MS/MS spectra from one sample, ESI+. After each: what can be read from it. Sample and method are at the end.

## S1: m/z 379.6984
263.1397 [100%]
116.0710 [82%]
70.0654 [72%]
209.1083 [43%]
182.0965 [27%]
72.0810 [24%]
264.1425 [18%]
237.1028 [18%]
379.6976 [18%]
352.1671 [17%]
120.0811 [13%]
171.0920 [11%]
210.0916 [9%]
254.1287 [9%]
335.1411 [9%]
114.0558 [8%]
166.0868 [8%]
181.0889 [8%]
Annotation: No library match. No confident formula. By mass alone: 171.0920 C11H11N2+, 166.0868 C9H12NO2+, 120.0811 C8H10N+, 116.0710 C5H10NO2+, 72.0810 C4H10N+, 70.0654 C4H8N+. Eluted at 5.3 min.

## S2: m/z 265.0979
265.0972 [100%] = C16H13N2O2+ (precursor)
206.0844 [42%] = C14H10N2+•
207.0892 [15%]
247.0871 [15%] = C16H11N2O+ (loss of H2O)
219.0925 [12%] = C15H11N2+ (loss of CH2O2)
248.0929 [6%]
235.0865 [6%] = C15H11N2O+ (loss of CH2O)
167.0618 [5%]
70.0649 [2%]
Annotation: Likely Perlolyrine, OCc1ccc(-c2nccc3c2[nH]c2ccccc23)o1 (C16H12N2O2, [M+H]+). Eluted at 5.3 min.
Possible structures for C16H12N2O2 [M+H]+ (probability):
Perlolyrine, OCc1ccc(-c2nccc3c2[nH]c2ccccc23)o1, p=74%
none of these, p=26%

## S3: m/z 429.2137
300.1347 [100%] = C16H18N3O3+
254.1293 [28%] = C15H16N3O+
188.0709 [19%] = C11H10NO2+
429.2131 [17%] = C22H29N4O5+ (precursor)
301.1385 [15%]
209.1079 [13%] = C14H13N2+
159.0922 [12%] = C10H11N2+
130.0651 [12%] = C9H8N+
236.1183 [9%] = C15H14N3+
116.0713 [9%] = C5H10NO2+
70.0652 [7%] = C4H8N+
120.0813 [6%] = C8H10N+
102.0919 [6%] = C5H12NO+
86.0965 [4%] = C5H12N+
205.0966 [4%] = C11H13N2O2+
Annotation: Best ion formula, uncertain: C22H29N4O5+. Eluted at 4.9 min.

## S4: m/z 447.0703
447.0698 [100%] = C16H22Cl2N2NaO7+ (precursor)
173.1074 [6%] = C11H13N2+
375.1152 [6%]
70.0654 [5%] = C4H8N+
116.0714 [4%] = C5H10NO2+
213.1232 [3%] = C10H17N2O3+
Annotation: [M+Na]+ of C16H22Cl2N2O7; best candidate, uncertain: CC(=O)NC(C)C(=O)NC1C2C(=C(O)CC(O)C2O)C(=O)OC1(C)C(Cl)Cl. Another ion of the same compound would help confirm this. Eluted at 4.5 min.

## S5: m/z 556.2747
556.2736 [100%] = C26H39N5NaO7+ (precursor)
245.1132 [32%] = C10H17N2O5+
459.2219 [32%] = C21H32N4NaO6+ (loss of C5H7NO)
362.1694 [12%] = C16H25N3NaO5+
70.0654 [8%] = C4H8N+
235.1054 [8%] = C10H16N2NaO3+
460.2243 [7%]
316.1634 [6%] = C15H23N3NaO3+
136.0760 [6%] = C8H10NO+
120.0809 [6%] = C8H10N+
425.1885 [5%] = C16H28N5NaO7+•
246.1162 [4%]
344.1593 [4%] = C16H23N3NaO4+
326.2081 [4%] = C16H28N3O4+
138.0528 [4%] = C5H9NNaO2+
230.0905 [3%] = C10H13N3NaO2+
147.0586 [3%]
249.0852 [3%] = C10H14N2NaO4+
Annotation: Best ion formula, uncertain: C26H39N5NaO7+. Eluted at 4.6 min.

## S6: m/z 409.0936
296.0454 [100%] = C11H16Cl2NO4+
298.0431 [36%]
409.0924 [18%] = C16H23Cl2N2O6+ (precursor)
114.0552 [18%] = C5H8NO2+
278.0348 [15%] = C11H14Cl2NO3+
86.0603 [13%] = C4H8NO+
152.0710 [12%] = C8H10NO2+
297.0486 [12%]
391.0819 [12%] = C16H21Cl2N2O5+ (loss of H2O)
104.0262 [10%] = C4H7ClN+
139.0391 [10%] = C7H7O3+
110.0240 [8%] = C5H4NO2+
116.0710 [7%] = C5H10NO2+
367.0812 [4%]
280.0320 [4%]
260.0236 [4%] = C11H12Cl2NO2+
206.0812 [4%]
393.0802 [4%]
Annotation: Ion C16H23Cl2N2O6+, likely [M+H]+ of C16H22Cl2N2O6; structure open. Eluted at 5.2 min.
Possible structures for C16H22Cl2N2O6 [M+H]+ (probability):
CC(=O)NC(C)C(=O)NC1C2CC(O)CC(O)=C2C(=O)OC1(C)C(Cl)Cl (in silico), p=18%
none of these, p=82%

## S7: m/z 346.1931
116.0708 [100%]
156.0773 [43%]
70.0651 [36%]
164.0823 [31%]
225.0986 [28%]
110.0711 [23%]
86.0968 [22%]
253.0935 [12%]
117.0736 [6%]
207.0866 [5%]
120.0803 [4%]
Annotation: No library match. Formula candidates: C19H25FN3O2+ (score 0.25, explains 71%). By mass alone: 156.0773 C6H10N3O2+, 116.0708 C5H10NO2+, 110.0711 C5H8N3+, 86.0968 C5H12N+, 70.0651 C4H8N+. Eluted at 5.2 min.

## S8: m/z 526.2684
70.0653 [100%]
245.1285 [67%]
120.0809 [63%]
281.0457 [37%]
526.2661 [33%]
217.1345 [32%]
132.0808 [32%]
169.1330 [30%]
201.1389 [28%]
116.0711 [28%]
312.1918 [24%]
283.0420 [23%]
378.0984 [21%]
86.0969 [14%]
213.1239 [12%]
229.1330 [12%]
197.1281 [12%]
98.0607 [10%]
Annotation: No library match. No confident formula. By mass alone: 132.0808 C9H10N+, 120.0809 C8H10N+, 116.0711 C5H10NO2+, 86.0969 C5H12N+, 70.0653 C4H8N+. Eluted at 5.1 min.

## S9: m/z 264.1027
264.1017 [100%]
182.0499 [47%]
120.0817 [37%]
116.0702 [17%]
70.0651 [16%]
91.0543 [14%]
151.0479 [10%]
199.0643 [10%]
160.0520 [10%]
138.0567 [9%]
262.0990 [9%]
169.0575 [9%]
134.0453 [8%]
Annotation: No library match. No confident formula. By mass alone: 91.0543 C7H7+, 70.0651 C4H8N+. Eluted at 4.6 min.

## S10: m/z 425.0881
312.0408 [100%] = C11H16Cl2NO5+
114.0554 [37%] = C5H8NO2+
314.0373 [28%]
213.1232 [28%] = C10H17N2O3+
116.0703 [26%] = C5H10NO2+
425.0883 [26%] = C16H23Cl2N2O7+ (precursor)
70.0657 [24%] = C4H8N+
86.0606 [22%] = C4H8NO+
294.0307 [21%] = C11H14Cl2NO4+
407.0762 [13%]
104.0269 [11%] = C4H7ClN+
313.0428 [10%]
86.0971 [9%] = C5H12N+
276.0190 [9%] = C11H12Cl2NO3+
296.0299 [8%] = C7H16Cl2NO7+
383.0772 [8%] = C14H21Cl2N2O6+ (loss of C2H2O)
409.0711 [6%]
84.0812 [5%] = C5H10N+
Annotation: [M+H]+ of C16H22Cl2N2O7; best candidate, uncertain: CC(=O)NC(C)C(=O)NC1C2C(=C(O)CC(O)C2O)C(=O)OC1(C)C(Cl)Cl. Eluted at 4.5 min.
Possible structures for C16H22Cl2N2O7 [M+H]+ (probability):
CC(=O)NC(C)C(=O)NC1C2C(=C(O)CC(O)C2O)C(=O)OC1(C)C(Cl)Cl, p=56%
none of these, p=44%

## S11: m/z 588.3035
588.3018 [100%] = C29H42N5O8+ (precursor)
169.1335 [90%] = C9H17N2O+
70.0651 [60%] = C4H8N+
263.1390 [46%] = C14H19N2O3+
197.1286 [39%] = C10H17N2O2+
213.1241 [28%] = C10H17N2O3+
326.1724 [21%] = C15H24N3O5+
166.0864 [16%] = C9H12NO2+
181.0978 [15%] = C9H13N2O2+
209.0919 [14%] = C10H13N2O3+
120.0810 [11%] = C8H10N+
116.0707 [8%] = C5H10NO2+
264.1444 [7%]
392.1835 [7%]
174.0660 [5%] = C9H8N3O+
235.1189 [5%]
327.1747 [4%]
Annotation: Likely CC(C)C(NC(=O)C1CCCN1)C(=O)NC(CCC(=O)O)C(=O)N1CCCC1C(=O)NC(Cc1ccccc1)C(=O)O or a close isomer (C29H41N5O8, [M+H]+). Eluted at 4.9 min.
Possible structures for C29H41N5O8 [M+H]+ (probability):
CC(C)C(NC(=O)C1CCCN1)C(=O)NC(CCC(=O)O)C(=O)N1CCCC1C(=O)NC(Cc1ccccc1)C(=O)O, p=76%
none of these, p=24%

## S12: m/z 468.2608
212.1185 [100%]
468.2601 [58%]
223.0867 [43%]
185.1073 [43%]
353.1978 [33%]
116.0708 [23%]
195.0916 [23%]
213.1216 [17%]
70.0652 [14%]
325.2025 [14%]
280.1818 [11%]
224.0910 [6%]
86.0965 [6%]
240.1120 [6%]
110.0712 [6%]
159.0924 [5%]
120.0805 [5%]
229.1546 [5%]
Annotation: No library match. No confident formula. By mass alone: 116.0708 C5H10NO2+, 110.0712 C5H8N3+, 86.0965 C5H12N+, 70.0652 C4H8N+. Eluted at 5.4 min.

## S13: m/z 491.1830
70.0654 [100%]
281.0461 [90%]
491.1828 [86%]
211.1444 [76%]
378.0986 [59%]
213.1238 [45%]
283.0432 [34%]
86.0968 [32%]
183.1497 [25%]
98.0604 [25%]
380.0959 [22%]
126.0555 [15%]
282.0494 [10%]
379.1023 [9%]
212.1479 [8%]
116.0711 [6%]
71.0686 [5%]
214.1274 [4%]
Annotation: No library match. No confident formula. By mass alone: 126.0555 C6H8NO2+, 116.0711 C5H10NO2+, 98.0604 C5H8NO+, 86.0968 C5H12N+, 70.0654 C4H8N+. Eluted at 5.0 min.

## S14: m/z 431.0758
431.0761 [100%] = C16H22Cl2N2NaO6+ (precursor)
263.1396 [29%] = C14H19N2O3+
70.0650 [28%] = C4H8N+
116.0710 [22%] = C5H10NO2+
359.1211 [12%]
395.0996 [10%] = C16H21ClN2NaO6+ (loss of HCl)
86.0970 [9%] = C5H12N+
320.1613 [8%]
127.0880 [8%]
120.0812 [6%] = C8H10N+
155.0808 [5%] = C7H11N2O2+
Annotation: Ion C16H22Cl2N2NaO6+, likely [M+Na]+ of C16H22Cl2N2O6; structure open. A better scan would help confirm this. Eluted at 5.2 min.

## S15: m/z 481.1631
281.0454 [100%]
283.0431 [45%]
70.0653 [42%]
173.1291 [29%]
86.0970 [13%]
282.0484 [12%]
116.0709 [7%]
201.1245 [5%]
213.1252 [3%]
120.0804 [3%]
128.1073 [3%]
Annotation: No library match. No confident formula. By mass alone: 173.1291 C8H17N2O2+, 116.0709 C5H10NO2+, 86.0970 C5H12N+, 70.0653 C4H8N+. Eluted at 5.3 min.

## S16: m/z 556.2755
556.2733 [100%] = C26H39N5NaO7+ (precursor)
326.2076 [66%] = C16H28N3O4+
229.1547 [46%] = C11H21N2O3+
70.0654 [29%] = C4H8N+
459.2217 [27%] = C21H32N4NaO6+ (loss of C5H7NO)
360.1926 [21%] = C19H26N3O4+
327.2116 [19%]
362.1706 [12%]
230.1573 [11%]
263.1389 [10%] = C14H19N2O3+
116.0713 [10%] = C5H10NO2+
201.1241 [9%] = C9H17N2O3+
460.2231 [9%]
213.1238 [7%] = C10H17N2O3+
316.1642 [7%] = C15H23N3NaO3+
126.0558 [7%] = C6H8NO2+
86.0965 [6%] = C5H12N+
554.3139 [6%]
Annotation: Best ion formula, uncertain: C26H39N5NaO7+. Eluted at 5.4 min.
Possible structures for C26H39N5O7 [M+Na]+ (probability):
CCC(C)C(NC(=O)C1CCCN1C(=O)C1CCC(=O)N1)C(=O)N1CCCC1C(=O)N1CCCC1C(=O)O (in silico), p=6%
CC(C)CC(NC(=O)C1CCCN1C(=O)C1CCC(=O)N1)C(=O)N1CCCC1C(=O)N1CCCC1C(=O)O (in silico), p=4%
none of these, p=90%

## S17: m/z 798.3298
798.3273 [100%] = C35H49N7NaO13+ (precursor)
390.2025 [59%]
261.1234 [53%] = C14H17N2O3+
459.1849 [38%]
102.0921 [18%] = C5H12NO+
412.1853 [14%]
262.1261 [10%]
391.2054 [10%]
460.1896 [9%]
574.2104 [8%]
213.1242 [7%] = C10H17N2O3+
372.1506 [6%]
Annotation: Ion C35H49N7NaO13+, likely [M+Na]+ of C35H49N7O13; structure open. Another ion of the same compound would help confirm this. Eluted at 4.8 min.

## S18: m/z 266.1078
182.0497 [100%] = C6H8N5S+ (*Nc1nc(SC)nc2nc[nH]c12)
266.1075 [74%] = C11H16N5OS+ (precursor)
134.0465 [27%] = C5H4N5+
183.0520 [10%]
165.0230 [9%] = C6H5N4S+ (*c1nc(SC)nc2nc[nH]c12)
248.0979 [9%]
184.0469 [4%]
167.0254 [4%]
135.0491 [2%]
205.0553 [2%]
194.0500 [2%]
152.0579 [2%]
70.0643 [2%]
120.0813 [2%]
231.0703 [2%]
151.1232 [1%]
216.0461 [1%]
Annotation: Likely CSc1nc(NCC=C(C)CO)c2[nH]cnc2n1 (C11H15N5OS, [M+H]+). Likely class: Imidazopyrimidines. Eluted at 4.9 min.
Possible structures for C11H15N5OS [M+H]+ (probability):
CSc1nc(NCC=C(C)CO)c2[nH]cnc2n1, p=73%
none of these, p=27%

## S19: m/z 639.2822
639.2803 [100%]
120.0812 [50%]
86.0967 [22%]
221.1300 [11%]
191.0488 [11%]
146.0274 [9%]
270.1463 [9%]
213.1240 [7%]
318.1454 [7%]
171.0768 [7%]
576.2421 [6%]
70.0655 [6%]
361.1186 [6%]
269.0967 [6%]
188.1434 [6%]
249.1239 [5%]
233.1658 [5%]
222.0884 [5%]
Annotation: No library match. No confident formula. By mass alone: 171.0768 C7H11N2O3+, 120.0812 C8H10N+, 86.0967 C5H12N+, 70.0655 C4H8N+. Eluted at 4.8 min.

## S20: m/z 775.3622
775.3591 [100%] = C33H52N8NaO12+ (precursor)
245.1136 [28%] = C10H17N2O5+
676.2916 [23%] = C28H43N7NaO11+ (loss of C5H9NO)
217.1340 [12%] = C13H17N2O+
70.0655 [6%] = C4H8N+
213.1236 [6%] = C10H17N2O3+
169.0976 [5%] = C8H13N2O2+
187.1077 [4%] = C8H15N2O3+
Annotation: Ion C33H52N8NaO12+, likely [M+Na]+ of C33H52N8O12; structure open. Another ion of the same compound would help confirm this. Eluted at 5.1 min.

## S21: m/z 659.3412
245.1137 [100%] = C10H17N2O5+
659.3385 [40%] = C32H47N6O9+ (precursor)
217.1338 [34%] = C13H17N2O+
70.0653 [30%] = C4H8N+
246.1174 [12%]
489.2346 [6%] = C24H33N4O7+
233.1288 [5%] = C13H17N2O2+
120.0812 [5%] = C8H10N+
171.1126 [5%] = C8H15N2O2+
218.1380 [4%]
169.0980 [4%] = C8H13N2O2+
72.0806 [3%]
143.1181 [3%]
392.1812 [3%]
273.1600 [3%]
141.1016 [3%]
116.0703 [2%]
213.1245 [2%]
Annotation: [M+H]+ of C32H46N6O9; a weak lead is CC(NC(=O)C(N)C(C)C)C(=O)N1CCCC1C(=O)NC(Cc1ccccc1)C(=O)N1CCCC1C(=O)NC(CCC(=O)O)C(=O)O or something close to it. Likely class: Carboxylic acids and derivatives. Eluted at 5.1 min.
Possible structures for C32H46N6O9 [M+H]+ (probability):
CC(NC(=O)C(N)C(C)C)C(=O)N1CCCC1C(=O)NC(Cc1ccccc1)C(=O)N1CCCC1C(=O)NC(CCC(=O)O)C(=O)O, p=39%
none of these, p=61%

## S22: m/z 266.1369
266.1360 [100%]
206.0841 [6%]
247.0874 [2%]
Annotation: Composition C12H21NNaO4+; not identified further. Another ion of the same compound would help confirm this. Eluted at 5.4 min.

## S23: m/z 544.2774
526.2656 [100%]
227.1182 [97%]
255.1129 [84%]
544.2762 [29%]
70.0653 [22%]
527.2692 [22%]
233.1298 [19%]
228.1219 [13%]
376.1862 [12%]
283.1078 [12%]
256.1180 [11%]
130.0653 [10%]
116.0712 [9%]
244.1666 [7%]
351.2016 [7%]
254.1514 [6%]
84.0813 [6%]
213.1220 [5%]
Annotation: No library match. No confident formula. Precursor loses H2O to 526.2656. By mass alone: 130.0653 C9H8N+, 116.0712 C5H10NO2+, 84.0813 C5H10N+, 70.0653 C4H8N+. Eluted at 4.7 min.

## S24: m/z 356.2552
154.1589 [100%] = C10H20N+
356.2553 [99%] = C18H34N3O4+ (precursor)
243.1702 [80%] = C12H23N2O3+
86.0968 [45%] = C5H12N+
239.1753 [32%] = C13H23N2O2+
98.0969 [32%] = C6H12N+
132.1026 [30%] = C6H14NO2+
197.1650 [19%] = C11H21N2O+
197.1288 [18%] = C10H17N2O2+
211.1802 [17%] = C12H23N2O+
70.0652 [11%] = C4H8N+
244.1741 [10%]
155.1635 [8%]
84.0449 [8%] = C4H6NO+
116.0713 [7%] = C5H10NO2+
84.0812 [6%] = C5H10N+
112.1123 [6%] = C7H14N+
129.0666 [5%] = C5H9N2O2+
Annotation: Ion C18H34N3O4+, likely [M+H]+ of C18H33N3O4; structure open. Eluted at 5.4 min.

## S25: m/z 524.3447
169.1337 [100%] = C9H17N2O+
70.0652 [85%] = C4H8N+
312.1917 [59%] = C15H26N3O4+
197.1291 [45%] = C10H17N2O2+
116.0710 [38%] = C5H10NO2+
409.2809 [29%] = C21H37N4O4+
524.3425 [24%] = C26H46N5O6+ (precursor)
120.0814 [24%] = C8H10N+
185.1657 [22%] = C10H21N2O+
245.1284 [21%] = C14H17N2O2+
281.0456 [21%]
86.0969 [16%] = C5H12N+
213.1607 [15%] = C11H21N2O2+
263.1388 [14%] = C14H19N2O3+
72.0811 [12%] = C4H10N+
313.1952 [12%]
170.1370 [12%]
217.1342 [9%] = C13H17N2O+
Annotation: [M+H]+ of C26H45N5O6; a weak lead is CC(C)CC(NC(=O)C(N)C(C)C)C(=O)N1CCCC1C(=O)NC(C(=O)N1CCCC1C(=O)O)C(C)C or something close to it. Eluted at 5.1 min.
Possible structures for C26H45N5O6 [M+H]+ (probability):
CC(C)CC(NC(=O)C(N)C(C)C)C(=O)N1CCCC1C(=O)NC(C(=O)N1CCCC1C(=O)O)C(C)C, p=35%
CCC(C)C(NC(=O)C(N)C(C)C)C(=O)N1CCCC1C(=O)NC(C(=O)N1CCCC1C(=O)O)C(C)C (in silico), p=3%
none of these, p=62%

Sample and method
Sample origin: Burkholderia
Acquired on: impact
This injection: medium: LB; extract: solid-phase extraction; time: 48 h; strain: Burkholderia multivorans CF-1
Project: Burkholderia trimethoprim LB
Repository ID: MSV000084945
